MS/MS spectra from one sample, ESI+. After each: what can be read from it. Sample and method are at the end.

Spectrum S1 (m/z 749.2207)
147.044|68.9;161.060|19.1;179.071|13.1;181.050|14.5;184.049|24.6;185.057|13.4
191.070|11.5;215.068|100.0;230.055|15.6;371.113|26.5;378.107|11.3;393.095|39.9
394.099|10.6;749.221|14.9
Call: Main product ions: 371.113 C20H19O7+, 215.068 C11H12NaO3+, 147.044 C9H7O2+. Ion C40H38NaO13+, likely [M+Na]+ of C40H38O13; structure open. It comes off at 4.9 min.

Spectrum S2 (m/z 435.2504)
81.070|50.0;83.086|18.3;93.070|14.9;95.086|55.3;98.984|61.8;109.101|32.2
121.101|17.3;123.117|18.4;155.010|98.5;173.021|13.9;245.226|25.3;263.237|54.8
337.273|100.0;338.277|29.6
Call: Neutral losses: H3PO4 to 337.273. Peaks explained: 337.273 C21H37O3+, 263.237 C18H31O+, 155.010 C3H8O5P+, 98.984 H4O4P+, 95.086 C7H11+, 81.070 C6H9+. Tentatively the lipid LPA 18:2 (C21H39O7P, [M+H]+). It comes off at 5.2 min.

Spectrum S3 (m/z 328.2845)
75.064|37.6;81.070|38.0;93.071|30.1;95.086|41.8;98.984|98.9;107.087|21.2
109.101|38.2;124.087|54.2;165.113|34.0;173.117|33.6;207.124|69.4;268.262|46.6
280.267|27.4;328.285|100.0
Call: Neutral losses: C2H4O2 to 268.262. Ion formula C19H38NO3+; adduct and structure open. This scan alone may not settle the call. It comes off at 5.0 min.

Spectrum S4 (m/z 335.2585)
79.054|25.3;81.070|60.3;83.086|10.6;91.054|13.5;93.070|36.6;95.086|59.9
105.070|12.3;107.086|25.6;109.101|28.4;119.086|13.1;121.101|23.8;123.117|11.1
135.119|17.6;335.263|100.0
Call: Ranked ion formulas (unconfirmed): C21H35O3+, score 0.78. Assuming C21H35O3+: assigned ions: 95.086 C7H11+, 93.070 C7H9+, 81.070 C6H9+. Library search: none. It comes off at 5.1 min.

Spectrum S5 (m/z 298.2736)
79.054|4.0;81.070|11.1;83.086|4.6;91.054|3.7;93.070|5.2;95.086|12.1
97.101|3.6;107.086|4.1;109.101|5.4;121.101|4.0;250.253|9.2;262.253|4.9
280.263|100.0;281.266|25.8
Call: Neutral losses: H2O to 280.263. Tentatively the lipid SPB 18:2;O2 (C18H35NO2, [M+H]+). It comes off at 4.9 min.

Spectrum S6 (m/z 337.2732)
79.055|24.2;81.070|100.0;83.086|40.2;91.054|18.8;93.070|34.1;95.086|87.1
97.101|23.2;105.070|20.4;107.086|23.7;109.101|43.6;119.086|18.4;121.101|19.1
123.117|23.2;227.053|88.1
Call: Fragments with one fitting formula: 109.101 C8H13+, 107.086 C8H11+, 97.101 C7H13+, 95.086 C7H11+, 93.070 C7H9+, 83.086 C6H11+, 81.070 C6H9+, 79.055 C6H7+. No formula scored well. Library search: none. It comes off at 4.9 min.

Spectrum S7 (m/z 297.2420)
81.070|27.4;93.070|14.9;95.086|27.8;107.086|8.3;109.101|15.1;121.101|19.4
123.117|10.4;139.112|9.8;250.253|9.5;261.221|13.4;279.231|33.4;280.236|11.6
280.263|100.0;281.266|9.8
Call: Neutral losses: H2O to 279.231, 2 H2O to 261.221. Ion formula C18H33O3+; adduct and structure open. It comes off at 4.9 min.

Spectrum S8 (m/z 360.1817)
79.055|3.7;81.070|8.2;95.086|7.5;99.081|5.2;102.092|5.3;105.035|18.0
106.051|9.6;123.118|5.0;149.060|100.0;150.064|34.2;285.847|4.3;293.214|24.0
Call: Ion formula probably C20H26NO5+. It comes off at 5.0 min.

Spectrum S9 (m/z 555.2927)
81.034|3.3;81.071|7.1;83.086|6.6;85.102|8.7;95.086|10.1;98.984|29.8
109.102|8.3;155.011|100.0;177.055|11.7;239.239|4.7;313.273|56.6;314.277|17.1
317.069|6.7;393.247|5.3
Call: Main product ions: 313.273 C19H37O3+, 177.055 C10H9O3+, 155.011 C3H8O5P+, 98.984 H4O4P+. Likely the lipid LPI 16:0 (C25H49O12P, [M+H-H2O]+). It comes off at 5.0 min.

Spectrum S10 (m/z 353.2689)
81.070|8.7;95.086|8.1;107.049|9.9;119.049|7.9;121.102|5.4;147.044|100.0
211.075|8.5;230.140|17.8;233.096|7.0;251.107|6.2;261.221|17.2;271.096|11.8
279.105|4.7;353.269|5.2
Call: Tentatively the lipid MG 18:3 (C21H36O4, [M+H]+). This scan alone may not settle the call. It comes off at 4.8 min.

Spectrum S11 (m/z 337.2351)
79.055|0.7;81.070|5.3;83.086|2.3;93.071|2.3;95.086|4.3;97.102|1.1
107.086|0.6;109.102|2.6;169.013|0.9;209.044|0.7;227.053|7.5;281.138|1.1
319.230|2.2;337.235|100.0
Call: Peaks explained: 109.102 C8H13+, 97.102 C7H13+, 95.086 C7H11+, 83.086 C6H11+, 81.070 C6H9+, 79.055 C6H7+. Ion C18H34NaO4+, likely [M+Na]+ of C18H34O4; structure open. It comes off at 4.9 min.

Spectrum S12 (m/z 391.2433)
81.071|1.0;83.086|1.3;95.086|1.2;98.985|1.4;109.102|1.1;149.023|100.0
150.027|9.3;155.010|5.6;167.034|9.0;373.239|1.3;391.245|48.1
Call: Ion formula probably C21H36NaO5+. It comes off at 5.1 min.

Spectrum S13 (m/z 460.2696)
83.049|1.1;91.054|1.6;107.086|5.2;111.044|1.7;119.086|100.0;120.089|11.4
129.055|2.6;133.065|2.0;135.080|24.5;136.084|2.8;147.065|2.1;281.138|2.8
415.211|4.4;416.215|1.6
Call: Ion formula probably C26H38NO6+. This scan alone may not settle the call. It comes off at 4.8 min.

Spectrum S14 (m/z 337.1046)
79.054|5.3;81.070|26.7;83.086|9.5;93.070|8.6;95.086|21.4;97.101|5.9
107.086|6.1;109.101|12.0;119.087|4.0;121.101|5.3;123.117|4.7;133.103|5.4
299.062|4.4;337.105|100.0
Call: Fragments: 109.101 C8H13+, 95.086 C7H11+, 81.070 C6H9+. Ion C18H18NaO5+, likely [M+Na]+ of C18H18O5; structure open. It comes off at 5.0 min.

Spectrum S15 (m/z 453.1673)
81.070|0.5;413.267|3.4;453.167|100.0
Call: Ion formula probably C24H30KO6+. This scan alone may not settle the call. It comes off at 4.8 min.

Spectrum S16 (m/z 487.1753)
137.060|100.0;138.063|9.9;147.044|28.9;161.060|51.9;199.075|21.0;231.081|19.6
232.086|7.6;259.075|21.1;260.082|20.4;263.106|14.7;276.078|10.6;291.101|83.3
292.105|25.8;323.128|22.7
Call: Ion C29H27O7+, likely [M+H]+ of C29H26O7; structure open. It comes off at 5.0 min.

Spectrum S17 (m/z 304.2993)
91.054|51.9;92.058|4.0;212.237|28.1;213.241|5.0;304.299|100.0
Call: [M]+ of C21H38N; a weak lead is Benzododecinium, CCCCCCCCCCCC[N+](C)(C)Cc1ccccc1 or something close to it. Class: Benzene and substituted derivatives. It comes off at 5.2 min.
Structure candidates for C21H38N [M]+, most likely first: Benzododecinium, CCCCCCCCCCCC[N+](C)(C)Cc1ccccc1, p=67%; other, p=33%

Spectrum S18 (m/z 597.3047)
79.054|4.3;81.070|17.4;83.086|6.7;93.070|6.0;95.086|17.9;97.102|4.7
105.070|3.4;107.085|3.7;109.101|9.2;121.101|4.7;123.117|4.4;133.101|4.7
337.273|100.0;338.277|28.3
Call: Fragment formulas: 337.273 C21H37O3+, 95.086 C7H11+, 81.070 C6H9+. Tentatively the lipid LPI 18:2 (C27H49O12P, [M+H]+). It comes off at 4.9 min.

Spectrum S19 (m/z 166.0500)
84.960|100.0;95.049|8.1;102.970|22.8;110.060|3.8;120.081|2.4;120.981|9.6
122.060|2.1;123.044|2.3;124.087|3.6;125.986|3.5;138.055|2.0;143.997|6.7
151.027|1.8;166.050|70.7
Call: Likely calcium adduct ion: CaC2H12N3O3+. It comes off at 4.8 min.

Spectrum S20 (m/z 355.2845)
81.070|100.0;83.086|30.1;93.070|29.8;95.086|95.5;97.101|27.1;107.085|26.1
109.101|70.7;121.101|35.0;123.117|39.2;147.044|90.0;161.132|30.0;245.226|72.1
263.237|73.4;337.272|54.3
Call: Neutral losses: H2O to 337.272. Ion C21H39O4+, likely [M+H]+ of C21H38O4; structure open. Class: Fatty Acyls. It comes off at 5.0 min.

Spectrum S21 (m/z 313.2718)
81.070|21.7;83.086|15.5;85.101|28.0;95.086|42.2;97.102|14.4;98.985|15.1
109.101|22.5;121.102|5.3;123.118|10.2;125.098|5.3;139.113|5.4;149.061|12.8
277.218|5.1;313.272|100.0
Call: Assigned ions: 109.101 C8H13+, 97.102 C7H13+, 95.086 C7H11+, 85.101 C6H13+, 83.086 C6H11+, 81.070 C6H9+. Tentatively the lipid MG 16:0 (C19H38O4, [M+H-H2O]+). It comes off at 5.1 min.

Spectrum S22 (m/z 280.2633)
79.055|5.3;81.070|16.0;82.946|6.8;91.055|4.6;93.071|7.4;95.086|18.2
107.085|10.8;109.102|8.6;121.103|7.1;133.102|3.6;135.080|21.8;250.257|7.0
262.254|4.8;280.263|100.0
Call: Tentatively the lipid FA 18:2 amide (C18H33NO, [M+H]+). This scan alone may not settle the call. It comes off at 4.9 min.

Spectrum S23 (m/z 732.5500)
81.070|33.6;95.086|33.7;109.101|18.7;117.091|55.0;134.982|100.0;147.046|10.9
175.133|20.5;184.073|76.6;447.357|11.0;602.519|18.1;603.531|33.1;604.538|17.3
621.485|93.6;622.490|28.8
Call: Fragments with one fitting formula: 109.101 C8H13+, 95.086 C7H11+, 81.070 C6H9+. No formula scored well. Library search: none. It comes off at 4.9 min.

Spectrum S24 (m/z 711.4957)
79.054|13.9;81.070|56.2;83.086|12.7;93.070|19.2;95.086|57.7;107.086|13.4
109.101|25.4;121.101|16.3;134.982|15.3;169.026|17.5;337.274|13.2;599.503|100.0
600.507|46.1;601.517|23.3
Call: [M+H]+ of C40H71O8P; a weak lead is CCCCCC=CCC=CCCCCCCCC(=O)OCC(COP(=O)(O)OC)OC(=O)CCCCCCCC=CCC=CCCCCC or something close to it. It comes off at 5.0 min.
Structure candidates for C40H71O8P [M+H]+, most likely first: CCCCCC=CCC=CCCCCCCCC(=O)OCC(COP(=O)(O)OC)OC(=O)CCCCCCCC=CCC=CCCCCC, p=56%; other, p=44%

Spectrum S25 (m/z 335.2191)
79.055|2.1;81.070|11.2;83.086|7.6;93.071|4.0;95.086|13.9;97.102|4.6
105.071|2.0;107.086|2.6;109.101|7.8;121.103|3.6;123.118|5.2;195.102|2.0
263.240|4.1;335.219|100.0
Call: Ion C18H32NaO4+, likely [M+Na]+ of C18H32O4; structure open. It comes off at 4.9 min.

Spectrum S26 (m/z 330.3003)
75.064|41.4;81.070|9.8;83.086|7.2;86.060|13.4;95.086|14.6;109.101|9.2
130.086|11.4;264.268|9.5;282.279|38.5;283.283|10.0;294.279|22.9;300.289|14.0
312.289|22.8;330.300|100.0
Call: Neutral losses: H2O to 312.289, CH2O to 300.289, 2 H2O to 294.279. Peaks explained: 294.279 C19H36NO+, 282.279 C18H36NO+. Ion formula C19H40NO3+; adduct and structure open. It comes off at 5.1 min.

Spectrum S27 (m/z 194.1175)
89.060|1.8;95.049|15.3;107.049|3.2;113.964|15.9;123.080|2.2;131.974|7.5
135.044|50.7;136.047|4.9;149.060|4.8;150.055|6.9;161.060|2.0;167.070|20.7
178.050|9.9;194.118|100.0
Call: Neutral losses: C3H9N to 135.044. Assigned ions: 135.044 C8H7O2+, 95.049 C6H7O+. Ion C11H16NO2+, likely [M+H]+ of C11H15NO2; structure open. It comes off at 5.0 min.

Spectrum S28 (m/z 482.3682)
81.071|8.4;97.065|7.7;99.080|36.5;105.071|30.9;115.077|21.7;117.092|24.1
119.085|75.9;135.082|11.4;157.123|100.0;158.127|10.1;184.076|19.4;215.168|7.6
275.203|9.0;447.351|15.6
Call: Peaks explained: 157.123 C9H17O2+, 119.085 C9H11+, 105.071 C8H9+, 99.080 C6H11O+. Ion C24H52NO8+, likely [M+NH4]+ of C24H48O8; structure open. It comes off at 4.8 min.
Structure candidates for C24H48O8 [M+NH4]+, most likely first: C=CCOCC(C)OCC(C)OCC(C)OCC(C)OCC(C)OCC(C)OCC(C)O (in silico), p=18%; C=CCOC(C)COC(C)COC(C)COC(C)COC(C)COC(C)COC(C)CO (in silico), p=3%; other, p=79%

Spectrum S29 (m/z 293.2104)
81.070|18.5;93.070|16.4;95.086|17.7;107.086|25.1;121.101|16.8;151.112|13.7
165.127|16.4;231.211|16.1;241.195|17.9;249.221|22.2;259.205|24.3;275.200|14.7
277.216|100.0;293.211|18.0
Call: Neutral losses: H2O to 275.200, CO2 to 249.221. Main product ions: 249.221 C17H29O+, 107.086 C8H11+, 95.086 C7H11+, 81.070 C6H9+. Ion formula probably C18H29O3+. It comes off at 5.2 min.

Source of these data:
Organism or sample type: Zea mays
Mass spectrometer: Q-Exactive
Preparation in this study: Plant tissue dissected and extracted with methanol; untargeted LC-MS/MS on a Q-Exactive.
Extract: methanol
Material: corn plant tissue
Treatment: untreated control
Title: Corn-Bacillus Interaction V
